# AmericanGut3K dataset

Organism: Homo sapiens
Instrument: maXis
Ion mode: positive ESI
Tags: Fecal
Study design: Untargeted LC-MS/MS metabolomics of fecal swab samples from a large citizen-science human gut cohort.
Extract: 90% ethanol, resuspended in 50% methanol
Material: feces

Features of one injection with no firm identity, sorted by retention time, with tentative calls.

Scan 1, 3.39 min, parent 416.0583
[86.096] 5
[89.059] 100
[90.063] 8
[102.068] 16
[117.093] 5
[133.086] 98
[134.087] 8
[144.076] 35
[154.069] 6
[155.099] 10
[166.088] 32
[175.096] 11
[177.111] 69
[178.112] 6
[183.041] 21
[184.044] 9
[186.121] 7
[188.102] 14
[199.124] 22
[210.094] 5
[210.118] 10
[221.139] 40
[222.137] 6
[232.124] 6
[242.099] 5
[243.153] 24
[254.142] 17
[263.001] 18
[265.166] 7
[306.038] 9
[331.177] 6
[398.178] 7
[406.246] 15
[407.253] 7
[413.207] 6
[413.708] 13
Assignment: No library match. No confident formula. Small ions: 89.059 C4H9O2+, 86.096 C5H12N+. Often a marker: 89.059 (polyethylene glycol unit); isomers are possible.

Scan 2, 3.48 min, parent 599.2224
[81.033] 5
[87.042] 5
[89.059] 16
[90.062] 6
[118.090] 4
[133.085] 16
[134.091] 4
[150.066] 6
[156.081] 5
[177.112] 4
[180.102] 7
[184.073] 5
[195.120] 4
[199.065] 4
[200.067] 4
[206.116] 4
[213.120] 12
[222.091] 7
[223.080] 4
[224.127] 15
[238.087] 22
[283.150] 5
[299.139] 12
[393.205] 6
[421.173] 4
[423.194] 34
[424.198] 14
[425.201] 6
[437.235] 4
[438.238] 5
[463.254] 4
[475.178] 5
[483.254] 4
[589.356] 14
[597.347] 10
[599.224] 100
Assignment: Best ion formula, uncertain: C30H35N2O11+.
Candidates for C30H34N2O11 [M+H]+, with the chance of each: COc1ccccc1OCCNCC(O)COc1cccc2[nH]c3c(OC4OC(C(=O)O)C(O)C(O)C4O)cccc3c12: 0.21; COc1ccccc1OCCNCC(O)COc1ccc(OC2OC(C(=O)O)C(O)C(O)C2O)c2[nH]c3ccccc3c12: 0.10; none of these: 0.69
Assigned peaks: 81.033 C5H5O+; 89.059 C4H9O2+; 133.085 C6H13O3+; 150.066 C9H10O2+•; 156.081 C11H10N+; 177.112 C8H17O4+; 184.073 C9H12O4+•; 195.120 C8H19O5+; 200.067 C9H12O5+•; 206.116 C12H16NO2+; 213.120 C10H17N2O3+; 222.091 C15H12NO+; 223.080 C8H15O7+; 224.127 C12H18NO3+; 393.205 C25H29O4+; 421.173 C24H25N2O5+; 438.238 C27H34O5+•; 475.178 C24H29NO9+•; 599.224 C30H35N2O11+ (precursor)

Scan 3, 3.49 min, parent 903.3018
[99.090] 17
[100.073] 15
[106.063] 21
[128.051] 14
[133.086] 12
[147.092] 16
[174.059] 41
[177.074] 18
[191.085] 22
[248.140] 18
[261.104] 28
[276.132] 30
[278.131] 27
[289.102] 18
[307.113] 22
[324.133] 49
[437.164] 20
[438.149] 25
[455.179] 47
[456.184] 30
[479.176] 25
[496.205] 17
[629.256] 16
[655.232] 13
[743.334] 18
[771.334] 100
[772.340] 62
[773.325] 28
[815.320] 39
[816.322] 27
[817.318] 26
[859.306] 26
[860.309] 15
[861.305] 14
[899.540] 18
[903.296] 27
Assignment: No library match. No confident formula. Precursor loses CO2 to 859.306. Small ions: 99.090 C5H11N2+.

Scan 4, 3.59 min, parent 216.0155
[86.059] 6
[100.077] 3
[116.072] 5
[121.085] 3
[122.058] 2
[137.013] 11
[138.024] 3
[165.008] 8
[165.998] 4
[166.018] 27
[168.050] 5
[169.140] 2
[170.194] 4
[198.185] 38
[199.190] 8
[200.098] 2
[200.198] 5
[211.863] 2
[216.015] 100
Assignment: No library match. No confident formula.

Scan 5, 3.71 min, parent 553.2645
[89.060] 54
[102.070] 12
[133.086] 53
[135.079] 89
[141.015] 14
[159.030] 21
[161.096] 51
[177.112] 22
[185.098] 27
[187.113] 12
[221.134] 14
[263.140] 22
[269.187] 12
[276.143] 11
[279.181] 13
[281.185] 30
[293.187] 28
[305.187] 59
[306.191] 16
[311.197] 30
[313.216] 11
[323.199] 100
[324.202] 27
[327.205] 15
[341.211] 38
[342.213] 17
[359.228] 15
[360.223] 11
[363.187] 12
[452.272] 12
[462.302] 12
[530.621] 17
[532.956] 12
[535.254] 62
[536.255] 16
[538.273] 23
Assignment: Best ion formula, uncertain: C28H41O11+.

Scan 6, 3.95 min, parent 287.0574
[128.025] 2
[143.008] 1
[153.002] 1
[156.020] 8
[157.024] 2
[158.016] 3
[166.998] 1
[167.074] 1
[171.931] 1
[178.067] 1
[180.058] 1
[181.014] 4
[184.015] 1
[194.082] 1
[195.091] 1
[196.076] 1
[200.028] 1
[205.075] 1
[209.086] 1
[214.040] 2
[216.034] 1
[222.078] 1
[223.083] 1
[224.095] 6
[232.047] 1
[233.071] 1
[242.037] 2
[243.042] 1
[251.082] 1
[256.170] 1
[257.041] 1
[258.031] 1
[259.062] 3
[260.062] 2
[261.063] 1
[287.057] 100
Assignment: Best ion formula, uncertain: C15H12ClN2O2+.
Assigned peaks: 128.025 C6H7ClN+; 156.020 C7H7ClNO+; 181.014 C8H6ClN2O+; 184.015 C8H7ClNO2+; 195.091 C13H11N2+; 205.075 C14H9N2+; 214.040 C13H9ClN+; 222.078 C14H10N2O+•; 233.071 C15H9N2O+; 242.037 C14H9ClNO+; 258.031 C14H9ClNO2+; 259.062 C14H12ClN2O+; 287.057 C15H12ClN2O2+ (precursor)

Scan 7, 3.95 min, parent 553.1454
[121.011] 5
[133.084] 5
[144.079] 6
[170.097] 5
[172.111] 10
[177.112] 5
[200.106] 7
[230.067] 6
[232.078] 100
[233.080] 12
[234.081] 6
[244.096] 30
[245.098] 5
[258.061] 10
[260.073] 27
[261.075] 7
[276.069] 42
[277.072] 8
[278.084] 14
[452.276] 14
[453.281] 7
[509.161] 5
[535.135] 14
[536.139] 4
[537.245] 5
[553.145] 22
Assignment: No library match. No confident formula. Small ions: 172.111 C12H14N+, 144.079 C10H10N+.

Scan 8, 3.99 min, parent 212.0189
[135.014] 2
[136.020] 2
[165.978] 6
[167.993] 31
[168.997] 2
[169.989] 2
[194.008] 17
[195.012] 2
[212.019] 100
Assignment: [M+H]+ of C9H9NOS2, probably 2-(1,3-benzothiazol-2-ylsulfanyl)ethanol, OCCSc1nc2ccccc2s1.
Candidates for C9H9NOS2 [M+H]+, with the chance of each: 2-(1,3-benzothiazol-2-ylsulfanyl)ethanol, OCCSc1nc2ccccc2s1: 0.79; none of these: 0.21
Assigned peaks: 136.020 C7H6NS+; 165.978 C7H4NS2+; 167.993 C7H6NS2+; 194.008 C9H8NS2+; 212.019 C9H10NOS2+ (precursor)
